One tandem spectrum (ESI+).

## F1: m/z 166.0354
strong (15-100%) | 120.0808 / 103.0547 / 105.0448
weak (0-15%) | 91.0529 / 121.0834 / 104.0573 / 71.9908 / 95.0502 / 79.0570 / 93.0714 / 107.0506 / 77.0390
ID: Small ions: 105.0448 C6H5N2+. Eluted at 30 s.

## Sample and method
Source given for the study: food metagenome
Mass spectrometer: maXis
Preparation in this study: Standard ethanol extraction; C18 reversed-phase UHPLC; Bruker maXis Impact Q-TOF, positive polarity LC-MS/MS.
Sample: method: C18 RP-UHPLC, positive mode LC-MS/MS, Bruker maXis Impact; material: arugula; extract: ethanol
Study: GFOP - Food - Plate2 fruit vegetable
